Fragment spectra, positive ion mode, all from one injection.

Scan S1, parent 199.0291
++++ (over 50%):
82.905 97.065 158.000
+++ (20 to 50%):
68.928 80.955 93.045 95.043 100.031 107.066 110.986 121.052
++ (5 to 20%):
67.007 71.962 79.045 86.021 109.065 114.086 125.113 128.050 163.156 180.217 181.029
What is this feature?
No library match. No formula scored well. By mass alone: 93.045 C5H5N2+. Observed at 3978 s. Collision energy 35.

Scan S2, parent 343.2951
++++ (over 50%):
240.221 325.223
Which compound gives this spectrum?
Best ion formula, uncertain: C19H39N2O3+. This scan alone may not settle the call. Some main peaks are unassigned, so the spectrum may be mixed. The spectrum may be mixed. Observed at 3944 s. Collision energy 35.

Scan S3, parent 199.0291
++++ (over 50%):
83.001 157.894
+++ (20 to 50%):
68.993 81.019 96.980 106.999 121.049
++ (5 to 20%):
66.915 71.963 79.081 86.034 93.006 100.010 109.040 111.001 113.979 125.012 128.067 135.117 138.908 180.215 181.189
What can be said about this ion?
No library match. No formula scored well. By mass alone: 109.040 C5H5N2O+. The spectrum may be mixed. Observed at 3911 s. Collision energy 35.

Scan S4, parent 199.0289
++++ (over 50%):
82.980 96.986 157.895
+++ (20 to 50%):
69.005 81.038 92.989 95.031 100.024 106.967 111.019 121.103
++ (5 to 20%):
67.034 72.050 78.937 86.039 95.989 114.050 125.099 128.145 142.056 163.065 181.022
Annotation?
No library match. No formula scored well. By mass alone: 111.019 C4H3N2O2+. Observed at 4007 s. Collision energy 35.

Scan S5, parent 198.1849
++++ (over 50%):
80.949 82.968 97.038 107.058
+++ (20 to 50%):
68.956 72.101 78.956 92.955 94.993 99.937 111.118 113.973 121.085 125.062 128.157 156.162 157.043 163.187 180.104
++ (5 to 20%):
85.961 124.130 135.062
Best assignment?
Best ion formula, uncertain: C12H24NO+. Some main peaks are unassigned, so the spectrum may be mixed. Observed at 4008 s. Collision energy 35.

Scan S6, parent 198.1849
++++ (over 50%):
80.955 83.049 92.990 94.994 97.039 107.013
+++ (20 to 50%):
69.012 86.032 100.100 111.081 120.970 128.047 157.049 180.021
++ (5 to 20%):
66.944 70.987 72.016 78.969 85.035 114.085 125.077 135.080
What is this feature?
Best ion formula, uncertain: C12H24NO+. Some main peaks are unassigned, so the spectrum may be mixed. Observed at 3904 s. Collision energy 35.

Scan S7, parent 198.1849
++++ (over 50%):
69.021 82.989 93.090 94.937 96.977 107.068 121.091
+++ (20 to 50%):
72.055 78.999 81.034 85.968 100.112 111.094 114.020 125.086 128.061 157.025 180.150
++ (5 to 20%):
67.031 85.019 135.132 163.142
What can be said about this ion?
Best ion formula, uncertain: C12H24NO+. Some main peaks are unassigned, so the spectrum may be mixed. Observed at 3932 s. Collision energy 35.

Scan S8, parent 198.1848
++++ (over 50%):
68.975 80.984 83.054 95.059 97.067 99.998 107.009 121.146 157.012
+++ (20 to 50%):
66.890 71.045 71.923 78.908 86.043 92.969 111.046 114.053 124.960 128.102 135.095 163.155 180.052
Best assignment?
Best ion formula, uncertain: C12H24NO+. Some main peaks are unassigned, so the spectrum may be mixed. The spectrum may be mixed. Observed at 3906 s. Collision energy 35.

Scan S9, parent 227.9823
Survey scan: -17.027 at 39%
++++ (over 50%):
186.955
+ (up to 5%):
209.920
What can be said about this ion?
Reads as inorganic or metal-containing ion. Observed at 3915 s. Collision energy 35.

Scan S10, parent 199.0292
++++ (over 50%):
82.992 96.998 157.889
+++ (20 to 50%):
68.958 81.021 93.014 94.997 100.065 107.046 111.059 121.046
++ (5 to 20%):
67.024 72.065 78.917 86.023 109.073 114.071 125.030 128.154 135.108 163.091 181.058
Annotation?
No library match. No formula scored well. The spectrum may be mixed. Observed at 3951 s. Collision energy 35.

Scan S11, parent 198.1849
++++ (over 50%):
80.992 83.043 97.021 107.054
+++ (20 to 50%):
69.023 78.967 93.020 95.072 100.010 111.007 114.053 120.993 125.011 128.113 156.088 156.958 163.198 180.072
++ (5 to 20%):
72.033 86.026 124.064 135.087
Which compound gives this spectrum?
Best ion formula, uncertain: C12H24NO+. Some main peaks are unassigned, so the spectrum may be mixed. Observed at 3877 s. Collision energy 35.

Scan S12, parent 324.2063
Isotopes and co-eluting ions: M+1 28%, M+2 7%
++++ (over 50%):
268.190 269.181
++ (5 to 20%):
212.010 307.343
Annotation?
Best ion formula, uncertain: C20H26N3O+. This scan alone may not settle the call. Some main peaks are unassigned, so the spectrum may be mixed. Observed at 3882 s. Collision energy 35.

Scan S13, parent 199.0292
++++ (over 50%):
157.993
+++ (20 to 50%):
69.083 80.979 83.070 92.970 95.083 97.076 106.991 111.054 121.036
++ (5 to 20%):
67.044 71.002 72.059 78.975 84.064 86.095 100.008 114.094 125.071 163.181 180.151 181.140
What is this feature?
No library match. No formula scored well. The spectrum may be mixed. Observed at 3917 s. Collision energy 35.

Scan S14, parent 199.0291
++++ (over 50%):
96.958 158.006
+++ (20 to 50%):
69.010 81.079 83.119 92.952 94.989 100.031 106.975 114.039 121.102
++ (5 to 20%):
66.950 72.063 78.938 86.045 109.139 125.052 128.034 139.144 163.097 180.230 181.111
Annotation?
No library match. No formula scored well. By mass alone: 128.034 C5H6NO3+. The spectrum may be mixed. Observed at 3942 s. Collision energy 35.

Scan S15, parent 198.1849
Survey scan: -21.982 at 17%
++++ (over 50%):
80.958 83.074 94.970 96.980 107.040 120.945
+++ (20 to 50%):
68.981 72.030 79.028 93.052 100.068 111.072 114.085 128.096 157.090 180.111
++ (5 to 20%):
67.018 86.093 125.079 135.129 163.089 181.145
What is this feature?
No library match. No formula scored well. Observed at 3985 s. Collision energy 35.

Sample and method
Acquired on: LTQ-FT (Thermo Fisher Scientific)
Run details: blank or medium control
Study: LC-MS analysis of parsley
Accession: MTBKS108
